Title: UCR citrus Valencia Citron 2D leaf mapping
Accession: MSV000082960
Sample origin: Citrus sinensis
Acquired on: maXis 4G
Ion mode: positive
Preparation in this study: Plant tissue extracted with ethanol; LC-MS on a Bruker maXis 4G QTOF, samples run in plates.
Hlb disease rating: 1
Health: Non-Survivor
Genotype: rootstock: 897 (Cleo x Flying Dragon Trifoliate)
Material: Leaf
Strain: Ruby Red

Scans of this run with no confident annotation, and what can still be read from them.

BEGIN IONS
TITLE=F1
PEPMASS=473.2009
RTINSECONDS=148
95.086 13 C7H11+
105.016 5
113.059 4 C6H9O2+
119.085 5 C9H11+
121.099 6
123.078 13
127.040 7
130.123 4
133.103 5
135.114 7
145.049 7 C6H9O4+
147.045 4
149.096 12 C10H13O+
151.149 4
163.110 6
165.126 8
175.036 4
189.128 15
207.064 7 C11H11O4+
207.138 100 C13H19O2+
208.067 4
209.152 6
225.149 12
385.145 4
433.107 5
471.195 6
471.256 6
473.197 5 C22H33O11+ (precursor)
END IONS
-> Tentative composition C22H33O11+. A better scan would help confirm this.

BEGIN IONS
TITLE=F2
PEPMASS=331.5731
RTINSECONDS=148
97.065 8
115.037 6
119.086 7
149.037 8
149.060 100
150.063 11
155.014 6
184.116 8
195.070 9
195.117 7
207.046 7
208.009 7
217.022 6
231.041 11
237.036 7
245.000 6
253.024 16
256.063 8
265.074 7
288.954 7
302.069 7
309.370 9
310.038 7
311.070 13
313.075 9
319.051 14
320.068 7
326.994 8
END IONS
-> By mass alone: 119.086 C9H11+, 97.065 C6H9O+.

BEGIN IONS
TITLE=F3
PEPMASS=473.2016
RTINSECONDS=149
105.019 7
121.102 5
123.081 10 C8H11O+
127.039 16 C6H7O3+
135.079 10
135.115 10
145.050 10 C6H9O4+
147.080 10 C10H11O+
149.096 11 C10H13O+
151.038 6 C8H7O3+
151.075 9 C9H11O2+
161.128 16
163.114 17
175.036 6
179.142 10 C12H19O+
189.127 16 C13H17O+
189.168 5
205.120 8
207.060 7
207.138 100 C13H19O2+
208.140 8
225.150 27
227.166 13
257.079 6
291.192 6
387.162 8
471.191 11
471.230 9
END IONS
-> Likely formula C22H32O11 ([M+H]+, ion C22H33O11+).

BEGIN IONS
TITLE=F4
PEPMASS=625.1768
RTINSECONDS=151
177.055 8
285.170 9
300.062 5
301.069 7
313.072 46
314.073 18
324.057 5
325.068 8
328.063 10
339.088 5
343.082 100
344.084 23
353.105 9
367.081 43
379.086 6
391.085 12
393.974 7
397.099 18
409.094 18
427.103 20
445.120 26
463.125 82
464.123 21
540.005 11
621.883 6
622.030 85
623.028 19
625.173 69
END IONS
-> Composition C28H33O16+; not identified further.

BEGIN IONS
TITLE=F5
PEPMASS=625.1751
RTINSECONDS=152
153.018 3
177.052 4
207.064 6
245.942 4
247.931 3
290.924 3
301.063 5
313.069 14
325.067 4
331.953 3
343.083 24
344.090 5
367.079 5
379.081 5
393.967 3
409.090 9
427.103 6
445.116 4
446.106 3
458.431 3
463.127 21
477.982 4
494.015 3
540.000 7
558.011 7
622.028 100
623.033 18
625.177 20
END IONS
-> Composition C28H33O16+; not identified further. Much of the strong signal is not assigned to this ion.

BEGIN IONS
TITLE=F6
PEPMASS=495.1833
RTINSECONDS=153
103.037 15
107.086 12 C8H11+
111.118 12 C8H15+
125.097 15 C8H13O+
133.104 12
135.046 10
137.063 18
139.059 11 C4H11O5+
143.100 12
151.072 16 C7H12NaO2+
152.068 11
165.092 16 C10H13O2+
187.146 10
207.063 31 C9H12NaO4+
209.153 27 C13H21O2+
289.053 52 C9H14NaO9+
290.160 11
303.103 10
366.083 11
381.151 10 C17H26NaO8+ (loss of C5H6O3)
413.040 13
441.172 12 C19H30NaO10+ (loss of C3H2O)
453.193 25
458.205 13
477.251 14
491.283 10
493.164 19
495.184 100 C22H32NaO11+ (precursor)
END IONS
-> Tentative composition C22H32NaO11+.

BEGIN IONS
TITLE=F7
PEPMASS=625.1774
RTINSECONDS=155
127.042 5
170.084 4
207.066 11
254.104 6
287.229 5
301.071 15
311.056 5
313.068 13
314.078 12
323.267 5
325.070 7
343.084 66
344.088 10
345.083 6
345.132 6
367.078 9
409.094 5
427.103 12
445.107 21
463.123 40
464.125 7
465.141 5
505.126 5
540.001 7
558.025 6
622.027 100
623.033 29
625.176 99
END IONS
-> Composition C28H33O16+; not identified further. A better scan would help confirm this.

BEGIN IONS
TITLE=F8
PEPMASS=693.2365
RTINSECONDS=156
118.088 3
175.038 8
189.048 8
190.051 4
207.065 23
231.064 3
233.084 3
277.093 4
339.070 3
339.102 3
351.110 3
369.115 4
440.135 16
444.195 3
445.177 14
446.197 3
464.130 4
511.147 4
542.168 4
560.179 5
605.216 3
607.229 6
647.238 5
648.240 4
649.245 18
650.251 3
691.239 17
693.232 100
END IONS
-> Tentative composition C31H42NaO16+. This ion alone may not settle the call.

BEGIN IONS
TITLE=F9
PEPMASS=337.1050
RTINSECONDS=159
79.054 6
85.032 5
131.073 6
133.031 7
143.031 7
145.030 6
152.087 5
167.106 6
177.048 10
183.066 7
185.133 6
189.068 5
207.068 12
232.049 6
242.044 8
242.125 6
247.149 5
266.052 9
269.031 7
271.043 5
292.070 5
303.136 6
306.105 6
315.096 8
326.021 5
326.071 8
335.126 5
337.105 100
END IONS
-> Tentative composition C18H18NaO5+. A better scan would help confirm this.

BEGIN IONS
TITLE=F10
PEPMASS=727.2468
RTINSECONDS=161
85.028 21 C4H5O2+
115.903 5
129.056 14
136.075 7
147.066 24 C6H11O4+
153.018 13 C7H5O4+
163.060 5 C6H11O5+
177.054 10 C10H9O3+
207.066 14
213.067 5
272.995 5
273.075 100 C15H13O5+
274.072 11
275.080 9
275.114 7
276.120 6
315.084 15
374.134 8
419.131 16
420.143 8
435.147 5
508.198 6
545.160 5
557.153 8
581.169 5
664.100 5
709.218 8
725.221 6
END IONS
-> Likely formula C33H42O18 ([M+H]+, ion C33H43O18+). A better scan would help confirm this.
Candidates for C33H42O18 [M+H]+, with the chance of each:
- 17% Naringin 6''-rhamnoside, CC1OC(OCC2OC(Oc3cc(O)c4c(c3)OC(c3ccc(O)cc3)CC4=O)C(OC3OC(C)C(O)C(O)C3O)C(O)C2O)C(O)C(O)C1O
- 83% none of these

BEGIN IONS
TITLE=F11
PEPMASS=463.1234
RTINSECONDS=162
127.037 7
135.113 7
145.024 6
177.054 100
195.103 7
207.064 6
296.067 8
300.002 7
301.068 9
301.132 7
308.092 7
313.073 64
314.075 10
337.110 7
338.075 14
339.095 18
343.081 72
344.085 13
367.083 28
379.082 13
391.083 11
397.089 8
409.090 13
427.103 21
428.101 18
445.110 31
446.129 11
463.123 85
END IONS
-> Composition C22H23O11+; not identified further. A better scan would help confirm this.

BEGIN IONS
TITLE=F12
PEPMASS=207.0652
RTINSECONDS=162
91.055 8 C7H7+ (loss of C4H4O4)
119.050 32 C8H7O+ (loss of C3H4O3)
120.052 8
121.148 2
136.051 5
147.011 4
147.044 52 C9H7O2+ (loss of C2H4O2)
148.046 3
148.129 2
149.021 5
149.089 3
150.028 4
157.037 7
164.044 3
170.105 4
175.012 4
175.039 58 C10H7O3+ (loss of CH4O)
176.038 15
179.064 5
184.042 2
207.066 100 C11H11O4+ (precursor)
END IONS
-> Tentatively Sinapic acid, COc1cc(C=CC(=O)O)cc(OC)c1O (C11H12O5, [M+H-H2O]+). A better scan would help confirm this.
Candidates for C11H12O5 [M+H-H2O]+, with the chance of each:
- 61% Sinapic acid, COc1cc(C=CC(=O)O)cc(OC)c1O
- 39% none of these

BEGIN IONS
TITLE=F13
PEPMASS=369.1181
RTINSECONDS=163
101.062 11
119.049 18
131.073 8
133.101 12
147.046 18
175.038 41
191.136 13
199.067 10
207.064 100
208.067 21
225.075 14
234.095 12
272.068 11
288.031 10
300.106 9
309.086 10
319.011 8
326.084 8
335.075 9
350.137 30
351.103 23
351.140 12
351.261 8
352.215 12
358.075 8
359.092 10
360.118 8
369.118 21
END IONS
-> Likely formula C17H20O9 ([M+H]+, ion C17H21O9+).

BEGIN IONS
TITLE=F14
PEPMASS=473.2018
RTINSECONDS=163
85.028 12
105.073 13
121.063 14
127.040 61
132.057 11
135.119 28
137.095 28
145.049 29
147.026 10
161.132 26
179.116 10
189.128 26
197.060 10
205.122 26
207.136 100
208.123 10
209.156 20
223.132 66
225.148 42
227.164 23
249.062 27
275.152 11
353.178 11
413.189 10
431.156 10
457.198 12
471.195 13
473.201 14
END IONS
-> Tentative composition C22H33O11+.

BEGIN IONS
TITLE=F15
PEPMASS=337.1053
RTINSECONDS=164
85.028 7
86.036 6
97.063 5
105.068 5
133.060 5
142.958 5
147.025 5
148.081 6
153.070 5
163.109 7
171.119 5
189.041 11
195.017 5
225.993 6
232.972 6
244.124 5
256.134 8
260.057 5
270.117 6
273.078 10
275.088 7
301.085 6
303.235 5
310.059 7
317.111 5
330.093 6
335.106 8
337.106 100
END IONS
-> Losses from the precursor: 2 H2O to 301.085. By mass alone: 85.028 C4H5O2+.
